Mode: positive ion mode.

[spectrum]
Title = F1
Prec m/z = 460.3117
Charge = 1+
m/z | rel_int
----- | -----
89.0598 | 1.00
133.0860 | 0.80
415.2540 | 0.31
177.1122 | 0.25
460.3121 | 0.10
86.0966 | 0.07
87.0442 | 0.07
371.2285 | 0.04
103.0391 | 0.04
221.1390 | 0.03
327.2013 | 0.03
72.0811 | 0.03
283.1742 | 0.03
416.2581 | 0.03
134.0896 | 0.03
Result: Tentatively PEG-10EO, CCOCCOCCOCCOCCOCCOCCOCCOCCOCCO (C20H42O10, [M+NH4]+). Likely class: Organooxygen compounds. Observed at 1.9 min.
Fragment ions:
  460.3121 C20H46NO10+ precursor
  415.2540 C18H39O10+
  177.1122 C8H17O4+
  133.0860 C6H13O3+
  89.0598 C4H9O2+
  87.0442 C4H7O2+
Ranked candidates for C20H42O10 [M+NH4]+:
  PEG-10EO, CCOCCOCCOCCOCCOCCOCCOCCOCCOCCO (55%)
  something else (45%)

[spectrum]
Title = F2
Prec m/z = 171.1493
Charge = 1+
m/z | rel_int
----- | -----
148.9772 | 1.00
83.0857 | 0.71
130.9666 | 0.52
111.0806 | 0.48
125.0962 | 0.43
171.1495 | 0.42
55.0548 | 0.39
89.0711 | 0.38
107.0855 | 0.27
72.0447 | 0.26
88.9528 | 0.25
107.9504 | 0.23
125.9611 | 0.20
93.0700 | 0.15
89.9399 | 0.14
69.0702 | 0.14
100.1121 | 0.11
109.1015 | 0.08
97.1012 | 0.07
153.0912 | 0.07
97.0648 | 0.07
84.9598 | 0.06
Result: Tentative composition C9H19N2O+. Observed at 1.8 min.
Fragment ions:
  171.1495 C9H19N2O+ precursor
  125.0962 C8H13O+
  111.0806 C7H11O+
  109.1015 C8H13+
  107.0855 C8H11+
  100.1121 C6H14N+
  97.1012 C7H13+
  97.0648 C6H9O+
  93.0700 C7H9+
  89.0711 C3H9N2O+
  83.0857 C6H11+
  72.0447 C3H6NO+
  69.0702 C5H9+
  55.0548 C4H7+
Ranked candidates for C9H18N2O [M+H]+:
  1-Cyclohexyl-3-ethylurea, CCNC(=O)NC1CCCCC1 (23%)
  something else (77%)

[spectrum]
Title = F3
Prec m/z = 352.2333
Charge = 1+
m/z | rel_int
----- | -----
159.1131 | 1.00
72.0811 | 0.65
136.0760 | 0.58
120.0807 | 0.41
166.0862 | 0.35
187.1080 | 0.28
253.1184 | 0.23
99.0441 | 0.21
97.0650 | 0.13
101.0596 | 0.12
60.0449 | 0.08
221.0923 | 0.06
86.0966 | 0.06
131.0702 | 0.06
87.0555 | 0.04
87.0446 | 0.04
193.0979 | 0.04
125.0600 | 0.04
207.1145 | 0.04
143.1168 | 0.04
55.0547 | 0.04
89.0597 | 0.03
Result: Ion formula C16H34NO7+; adduct and structure open. This scan alone may not settle the call. Observed at 1.8 min.
Fragment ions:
  166.0862 C9H12NO2+
  131.0702 C6H11O3+
  101.0596 C5H9O2+
  99.0441 C5H7O2+
  97.0650 C6H9O+

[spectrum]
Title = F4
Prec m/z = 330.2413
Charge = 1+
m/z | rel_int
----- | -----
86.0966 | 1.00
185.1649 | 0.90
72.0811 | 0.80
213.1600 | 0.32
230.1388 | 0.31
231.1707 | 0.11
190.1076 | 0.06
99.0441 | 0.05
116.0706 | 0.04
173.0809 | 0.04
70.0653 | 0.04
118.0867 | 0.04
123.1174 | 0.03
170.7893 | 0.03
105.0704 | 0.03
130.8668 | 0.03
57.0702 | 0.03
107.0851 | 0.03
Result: Fragments with one fitting formula: 86.0966 C5H12N+, 72.0811 C4H10N+. Commonly read as 86.0966 (leucine or isoleucine immonium), though other structures fit. Observed at 1.8 min.

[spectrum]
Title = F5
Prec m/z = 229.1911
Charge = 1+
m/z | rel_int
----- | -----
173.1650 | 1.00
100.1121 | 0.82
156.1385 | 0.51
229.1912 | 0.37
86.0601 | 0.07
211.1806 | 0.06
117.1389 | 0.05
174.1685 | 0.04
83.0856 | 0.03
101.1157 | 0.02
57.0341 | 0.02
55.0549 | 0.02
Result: [M+H]+ of C12H24N2O2, probably N-[6-(propanoylamino)hexyl]propanamide, CCC(=O)NCCCCCCNC(=O)CC. Likely class: Carboxylic acids and derivatives. Observed at 2.0 min.
Fragment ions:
  229.1912 C12H25N2O2+ precursor
  211.1806 C12H23N2O+
  173.1650 C9H21N2O+ (piece *NCCCCCCNC(=O)CC)
  156.1385 C9H18NO+ (piece *CCCCCCNC(=O)CC)
  117.1389 C6H17N2+
  100.1121 C6H14N+
  86.0601 C4H8NO+ (piece *CNC(=O)CC)
Ranked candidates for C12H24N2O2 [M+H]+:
  N-[6-(propanoylamino)hexyl]propanamide, CCC(=O)NCCCCCCNC(=O)CC (74%)
  something else (26%)

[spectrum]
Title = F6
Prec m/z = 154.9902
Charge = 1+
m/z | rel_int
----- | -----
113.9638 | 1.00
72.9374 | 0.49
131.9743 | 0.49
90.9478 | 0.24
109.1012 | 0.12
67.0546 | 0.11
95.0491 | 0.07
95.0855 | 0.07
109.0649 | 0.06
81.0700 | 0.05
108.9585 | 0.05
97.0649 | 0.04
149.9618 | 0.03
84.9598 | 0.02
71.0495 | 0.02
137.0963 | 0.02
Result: Reads as inorganic or metal-containing ion. Observed at 1.9 min.

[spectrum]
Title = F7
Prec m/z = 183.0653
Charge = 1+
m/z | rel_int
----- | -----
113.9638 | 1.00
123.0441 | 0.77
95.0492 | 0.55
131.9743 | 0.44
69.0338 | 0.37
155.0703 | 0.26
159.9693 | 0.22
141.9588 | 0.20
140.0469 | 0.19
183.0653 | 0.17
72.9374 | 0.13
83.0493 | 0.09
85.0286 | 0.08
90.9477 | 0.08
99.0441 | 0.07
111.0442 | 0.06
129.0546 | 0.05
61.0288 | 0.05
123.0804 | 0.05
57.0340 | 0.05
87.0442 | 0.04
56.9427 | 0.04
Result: Ion C9H11O4+, likely [M+H]+ of C9H10O4; structure open. Observed at 2.0 min.
Fragment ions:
  183.0653 C9H11O4+ precursor
  155.0703 C8H11O3+
  140.0469 C7H8O3+•
  129.0546 C6H9O3+
  123.0441 C7H7O2+
  111.0442 C6H7O2+
  99.0441 C5H7O2+
  95.0492 C6H7O+
  87.0442 C4H7O2+
  85.0286 C4H5O2+
  83.0493 C5H7O+
  69.0338 C4H5O+
  61.0288 C2H5O2+
  57.0340 C3H5O+
Ranked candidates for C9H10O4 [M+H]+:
  Syringaldehyde, COc1cc(C=O)cc(OC)c1O (38%)
  something else (62%)

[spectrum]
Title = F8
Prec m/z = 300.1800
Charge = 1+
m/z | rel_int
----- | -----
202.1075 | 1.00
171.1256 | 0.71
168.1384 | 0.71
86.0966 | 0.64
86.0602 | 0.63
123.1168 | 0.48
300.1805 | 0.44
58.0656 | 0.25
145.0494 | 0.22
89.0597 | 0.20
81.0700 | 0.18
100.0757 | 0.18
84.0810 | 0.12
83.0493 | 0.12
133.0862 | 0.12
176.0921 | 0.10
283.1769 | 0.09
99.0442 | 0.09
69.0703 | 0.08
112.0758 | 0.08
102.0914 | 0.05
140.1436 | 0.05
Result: Tentative composition C15H26NO5+. This scan alone may not settle the call. Observed at 1.9 min.
Fragment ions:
  300.1805 C15H26NO5+ precursor
  202.1075 C9H16NO4+
  176.0921 C7H14NO4+
  168.1384 C10H18NO+
  145.0494 C6H9O4+
  133.0862 C6H13O3+
  123.1168 C9H15+
  99.0442 C5H7O2+
  89.0597 C4H9O2+
  83.0493 C5H7O+
  81.0700 C6H9+
  69.0703 C5H9+

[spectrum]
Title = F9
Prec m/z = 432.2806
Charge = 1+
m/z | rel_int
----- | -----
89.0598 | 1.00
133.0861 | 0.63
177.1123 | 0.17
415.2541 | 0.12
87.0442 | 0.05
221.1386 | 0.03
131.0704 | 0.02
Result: [M+NH4]+ of C18H38O10, probably Nonaethylene glycol, OCCOCCOCCOCCOCCOCCOCCOCCOCCO. Likely class: Organooxygen compounds. Observed at 1.9 min.
Fragment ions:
  415.2541 C18H39O10+
  177.1123 C8H17O4+ (piece *CCOCCOCCOCCO)
  133.0861 C6H13O3+ (piece *CCOCCOCCO)
  89.0598 C4H9O2+ (piece *CCOCCO)
  87.0442 C4H7O2+
Ranked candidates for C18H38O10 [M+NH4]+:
  Nonaethylene glycol, OCCOCCOCCOCCOCCOCCOCCOCCOCCO (88%)
  something else (12%)

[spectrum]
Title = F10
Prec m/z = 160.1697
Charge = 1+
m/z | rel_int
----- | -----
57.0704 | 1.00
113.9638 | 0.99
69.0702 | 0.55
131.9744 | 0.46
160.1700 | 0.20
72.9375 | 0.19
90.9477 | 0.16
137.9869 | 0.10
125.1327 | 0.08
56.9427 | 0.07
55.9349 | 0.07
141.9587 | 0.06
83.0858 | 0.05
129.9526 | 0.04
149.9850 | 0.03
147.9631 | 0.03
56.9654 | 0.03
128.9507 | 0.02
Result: Ion formula C9H22NO+; adduct and structure open. Much of the strong signal is not assigned to this ion. Observed at 1.8 min.

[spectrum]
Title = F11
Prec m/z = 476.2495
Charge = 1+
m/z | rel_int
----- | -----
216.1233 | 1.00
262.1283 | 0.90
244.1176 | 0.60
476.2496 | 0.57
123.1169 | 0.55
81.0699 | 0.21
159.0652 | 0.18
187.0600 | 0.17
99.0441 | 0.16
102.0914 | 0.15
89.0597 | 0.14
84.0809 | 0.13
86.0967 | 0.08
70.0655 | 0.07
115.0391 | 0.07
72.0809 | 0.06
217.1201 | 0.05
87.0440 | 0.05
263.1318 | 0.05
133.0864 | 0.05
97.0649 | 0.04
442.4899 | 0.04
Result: Tentative composition C22H38NO10+. This spectrum alone may not be enough to confirm it. Observed at 1.9 min.
Fragment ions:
  476.2496 C22H38NO10+ precursor
  262.1283 C11H20NO6+
  244.1176 C11H18NO5+
  216.1233 C10H18NO4+
  187.0600 C8H11O5+
  159.0652 C7H11O4+
  133.0864 C6H13O3+
  123.1169 C9H15+
  115.0391 C5H7O3+
  99.0441 C5H7O2+
  97.0649 C6H9O+
  89.0597 C4H9O2+
  87.0440 C4H7O2+
  81.0699 C6H9+

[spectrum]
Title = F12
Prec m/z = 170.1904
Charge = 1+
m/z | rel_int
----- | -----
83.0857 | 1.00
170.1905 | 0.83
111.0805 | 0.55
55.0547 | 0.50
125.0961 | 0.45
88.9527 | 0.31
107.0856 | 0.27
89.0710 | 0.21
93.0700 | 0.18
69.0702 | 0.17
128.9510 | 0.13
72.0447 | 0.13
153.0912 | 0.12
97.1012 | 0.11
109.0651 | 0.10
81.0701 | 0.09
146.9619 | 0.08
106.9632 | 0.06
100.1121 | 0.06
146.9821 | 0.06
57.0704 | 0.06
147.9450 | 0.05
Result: Ion formula C11H24N+; adduct and structure open. Observed at 1.9 min.

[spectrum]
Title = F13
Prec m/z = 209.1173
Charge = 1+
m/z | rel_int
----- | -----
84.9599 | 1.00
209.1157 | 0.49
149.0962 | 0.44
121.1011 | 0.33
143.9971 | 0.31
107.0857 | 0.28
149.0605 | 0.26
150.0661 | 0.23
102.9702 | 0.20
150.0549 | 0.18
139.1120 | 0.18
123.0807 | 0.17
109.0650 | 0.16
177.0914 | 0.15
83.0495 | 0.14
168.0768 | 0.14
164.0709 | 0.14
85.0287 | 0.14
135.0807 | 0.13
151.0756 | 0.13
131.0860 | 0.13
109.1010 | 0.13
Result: Ion formula C12H17O3+; adduct and structure open. Observed at 2.0 min.
Fragment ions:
  209.1157 C12H17O3+ precursor
  177.0914 C11H13O2+
  151.0756 C9H11O2+
  149.0962 C10H13O+
  149.0605 C9H9O2+
  139.1120 C9H15O+
  135.0807 C9H11O+
  131.0860 C10H11+
  123.0807 C8H11O+
  121.1011 C9H13+
  109.1010 C8H13+
  109.0650 C7H9O+
  107.0857 C8H11+
  85.0287 C4H5O2+
  83.0495 C5H7O+
Ranked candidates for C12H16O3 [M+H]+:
  C=C1CCCC2CCC(=O)C12C(=O)OC (6%)
  CC=C1CCC2CCC(=O)C12C(=O)OC (6%)
  something else (88%)

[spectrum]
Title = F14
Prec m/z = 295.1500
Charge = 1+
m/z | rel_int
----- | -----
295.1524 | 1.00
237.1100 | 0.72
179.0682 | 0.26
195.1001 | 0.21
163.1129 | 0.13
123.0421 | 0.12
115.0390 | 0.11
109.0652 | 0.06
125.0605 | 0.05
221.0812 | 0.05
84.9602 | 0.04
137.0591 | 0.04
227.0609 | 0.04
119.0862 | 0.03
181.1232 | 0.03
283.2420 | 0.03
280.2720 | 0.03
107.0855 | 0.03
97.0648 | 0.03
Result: Ion C14H24NaO5+, likely [M+Na]+ of C14H24O5; structure open. Observed at 1.9 min.
Fragment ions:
  295.1524 C14H24NaO5+ precursor
  237.1100 C11H18NaO4+
  195.1001 C9H16NaO3+
  181.1232 C11H17O2+
  179.0682 C8H12NaO3+
  137.0591 C8H9O2+
  125.0605 C7H9O2+
  123.0421 C5H8NaO2+
  119.0862 C9H11+
  115.0390 C5H7O3+
  109.0652 C7H9O+
  107.0855 C8H11+
Ranked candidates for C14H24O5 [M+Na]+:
  CC(CC1COC(C)(C)O1)C1OC(C)(C)OC1C=O (10%)
  CC=CC1OC(C)(C)OC1C(O)C1COC(C)(C)O1 (5%)
  something else (85%)

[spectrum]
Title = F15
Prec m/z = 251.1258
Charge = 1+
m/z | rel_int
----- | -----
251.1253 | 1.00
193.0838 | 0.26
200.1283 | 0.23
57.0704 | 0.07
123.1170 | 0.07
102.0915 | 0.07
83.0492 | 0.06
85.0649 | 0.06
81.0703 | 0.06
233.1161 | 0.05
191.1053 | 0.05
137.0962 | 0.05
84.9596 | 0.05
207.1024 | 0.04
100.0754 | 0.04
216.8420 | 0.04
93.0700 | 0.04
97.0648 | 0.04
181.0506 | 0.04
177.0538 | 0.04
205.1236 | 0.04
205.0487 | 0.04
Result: Tentative composition C12H20NaO4+. Observed at 1.9 min.

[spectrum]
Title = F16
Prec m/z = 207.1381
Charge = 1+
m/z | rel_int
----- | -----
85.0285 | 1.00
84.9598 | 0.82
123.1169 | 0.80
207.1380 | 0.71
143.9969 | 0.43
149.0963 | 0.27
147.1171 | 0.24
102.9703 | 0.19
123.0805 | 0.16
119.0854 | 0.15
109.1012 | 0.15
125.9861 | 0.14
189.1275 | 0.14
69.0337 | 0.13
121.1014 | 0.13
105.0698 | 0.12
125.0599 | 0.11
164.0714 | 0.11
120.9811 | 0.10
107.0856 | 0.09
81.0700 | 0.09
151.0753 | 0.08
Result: Ion C13H19O2+, likely [M+H]+ of C13H18O2; structure open. Observed at 2.0 min.
Fragment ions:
  207.1380 C13H19O2+ precursor
  189.1275 C13H17O+
  151.0753 C9H11O2+
  149.0963 C10H13O+
  147.1171 C11H15+
  125.0599 C7H9O2+
  123.1169 C9H15+
  123.0805 C8H11O+
  121.1014 C9H13+
  119.0854 C9H11+
  109.1012 C8H13+
  107.0856 C8H11+
  105.0698 C8H9+
  85.0285 C4H5O2+
  81.0700 C6H9+
  69.0337 C4H5O+

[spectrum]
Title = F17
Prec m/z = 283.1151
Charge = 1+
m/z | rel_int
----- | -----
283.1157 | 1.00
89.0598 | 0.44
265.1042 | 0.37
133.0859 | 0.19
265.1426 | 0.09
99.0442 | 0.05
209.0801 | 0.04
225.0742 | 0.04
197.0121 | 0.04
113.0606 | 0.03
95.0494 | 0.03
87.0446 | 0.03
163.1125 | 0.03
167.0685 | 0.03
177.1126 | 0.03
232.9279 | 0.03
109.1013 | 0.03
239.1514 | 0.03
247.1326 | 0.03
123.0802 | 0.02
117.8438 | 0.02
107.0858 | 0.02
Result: Tentative composition C12H20NaO6+. Observed at 1.9 min.
Fragment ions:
  283.1157 C12H20NaO6+ precursor
  265.1042 C12H18NaO5+
  225.0742 C9H14NaO5+
  209.0801 C11H13O4+
  177.1126 C8H17O4+
  167.0685 C7H12NaO3+
  163.1125 C11H15O+
  133.0859 C6H13O3+
  123.0802 C8H11O+
  113.0606 C6H9O2+
  109.1013 C8H13+
  107.0858 C8H11+
  99.0442 C5H7O2+
  95.0494 C6H7O+
  89.0598 C4H9O2+
  87.0446 C4H7O2+

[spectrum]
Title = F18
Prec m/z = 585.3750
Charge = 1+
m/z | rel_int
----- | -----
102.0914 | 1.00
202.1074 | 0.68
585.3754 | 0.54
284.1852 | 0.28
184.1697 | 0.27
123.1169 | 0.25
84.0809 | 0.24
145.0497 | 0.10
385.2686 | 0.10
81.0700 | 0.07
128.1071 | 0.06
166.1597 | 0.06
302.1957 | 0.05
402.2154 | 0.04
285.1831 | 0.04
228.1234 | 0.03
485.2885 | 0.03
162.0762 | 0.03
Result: Tentative composition C30H53N2O9+. This scan alone may not settle the call. Observed at 2.0 min.
Fragment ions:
  585.3754 C30H53N2O9+ precursor
  385.2686 C20H37N2O5+
  302.1957 C15H28NO5+
  284.1852 C15H26NO4+
  202.1074 C9H16NO4+
  184.1697 C11H22NO+
  166.1597 C11H20N+
  145.0497 C6H9O4+
  128.1071 C7H14NO+
  123.1169 C9H15+
  102.0914 C5H12NO+
  84.0809 C5H10N+
  81.0700 C6H9+

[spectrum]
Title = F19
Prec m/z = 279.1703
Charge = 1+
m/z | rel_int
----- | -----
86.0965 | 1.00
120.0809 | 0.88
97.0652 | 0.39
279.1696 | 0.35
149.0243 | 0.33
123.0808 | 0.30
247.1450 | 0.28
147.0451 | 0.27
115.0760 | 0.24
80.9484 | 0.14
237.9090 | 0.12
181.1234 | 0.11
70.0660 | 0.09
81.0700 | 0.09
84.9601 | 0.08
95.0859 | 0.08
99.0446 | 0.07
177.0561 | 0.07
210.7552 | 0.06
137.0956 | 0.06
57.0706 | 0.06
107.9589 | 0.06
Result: Tentatively H-Leu-Phe-OH, CC(C)CC(N)C(=O)NC(Cc1ccccc1)C(=O)O or a related isomer (C15H22N2O3, [M+H]+). Likely class: Carboxylic acids and derivatives. Observed at 1.9 min.
Fragment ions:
  279.1696 C15H23N2O3+ precursor
  247.1450 C14H19N2O2+
  181.1234 C11H17O2+
  149.0243 C8H5O3+
  147.0451 C9H7O2+
  137.0956 C9H13O+
  123.0808 C8H11O+
  120.0809 C8H10N+
  115.0760 C6H11O2+
  99.0446 C5H7O2+
  97.0652 C6H9O+
  95.0859 C7H11+
  86.0965 C5H12N+
  81.0700 C6H9+
  70.0660 C4H8N+
  57.0706 C4H9+
Ranked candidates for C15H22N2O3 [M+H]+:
  H-Leu-Phe-OH, CC(C)CC(N)C(=O)NC(Cc1ccccc1)C(=O)O (31%)
  H-Phe-Leu-OH, CC(C)CC(NC(=O)C(N)Cc1ccccc1)C(=O)O (4%)
  H-Ile-Phe, CCC(C)C(N)C(=O)NC(Cc1ccccc1)C(=O)O (3%)
  something else (62%)

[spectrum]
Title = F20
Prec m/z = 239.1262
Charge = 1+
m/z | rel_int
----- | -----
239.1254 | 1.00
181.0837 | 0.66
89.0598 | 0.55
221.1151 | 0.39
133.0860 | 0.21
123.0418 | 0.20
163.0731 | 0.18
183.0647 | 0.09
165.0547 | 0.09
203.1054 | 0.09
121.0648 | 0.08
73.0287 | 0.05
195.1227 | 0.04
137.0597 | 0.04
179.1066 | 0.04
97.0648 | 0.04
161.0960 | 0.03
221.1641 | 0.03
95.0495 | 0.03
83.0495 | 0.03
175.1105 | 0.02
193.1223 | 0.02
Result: Ion C11H20NaO4+, likely [M+Na]+ of C11H20O4; structure open. Observed at 1.8 min.
Fragment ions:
  239.1254 C11H20NaO4+ precursor
  221.1151 C11H18NaO3+
  181.0837 C8H14NaO3+
  179.1066 C11H15O2+
  163.0731 C8H12NaO2+
  161.0960 C11H13O+
  137.0597 C8H9O2+
  133.0860 C6H13O3+
  123.0418 C5H8NaO2+
  121.0648 C8H9O+
  97.0648 C6H9O+
  89.0598 C4H9O2+
  73.0287 C3H5O2+

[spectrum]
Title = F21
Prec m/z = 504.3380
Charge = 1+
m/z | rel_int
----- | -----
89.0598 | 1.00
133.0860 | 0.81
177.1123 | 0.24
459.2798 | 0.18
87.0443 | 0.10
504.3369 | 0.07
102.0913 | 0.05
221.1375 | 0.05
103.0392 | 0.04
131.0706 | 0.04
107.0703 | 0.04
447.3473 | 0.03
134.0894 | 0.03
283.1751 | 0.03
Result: Tentatively CCOCCOCCOCCOCCOCCOCCOCCOCCOCCOCCO (C22H46O11, [M+NH4]+). Likely class: Organooxygen compounds. Observed at 2.0 min.
Fragment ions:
  504.3369 C22H50NO11+ precursor
  459.2798 C20H43O11+
  177.1123 C8H17O4+
  133.0860 C6H13O3+
  89.0598 C4H9O2+
  87.0443 C4H7O2+
Ranked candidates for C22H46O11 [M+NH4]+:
  CCOCCOCCOCCOCCOCCOCCOCCOCCOCCOCCO (64%)
  OCCOCCOCCOCCOCCCCOCCOCCOCCOCCOCCO (3%)
  something else (33%)

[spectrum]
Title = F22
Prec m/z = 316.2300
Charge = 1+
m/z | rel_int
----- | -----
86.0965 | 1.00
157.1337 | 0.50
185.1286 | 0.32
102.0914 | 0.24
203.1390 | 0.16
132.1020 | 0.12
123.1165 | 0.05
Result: Fragments with one fitting formula: 132.1020 C6H14NO2+, 123.1165 C9H15+, 102.0914 C5H12NO+, 86.0965 C5H12N+. Commonly read as 86.0965 (leucine or isoleucine immonium), though other structures fit. Observed at 2.0 min.

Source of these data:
Source given for the study: environmental samples
Instrument: Q Exactive
Preparation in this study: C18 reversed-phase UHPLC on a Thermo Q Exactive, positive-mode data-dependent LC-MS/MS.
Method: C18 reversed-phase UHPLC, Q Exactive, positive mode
Data set: EMP 500 Metabolomics
MassIVE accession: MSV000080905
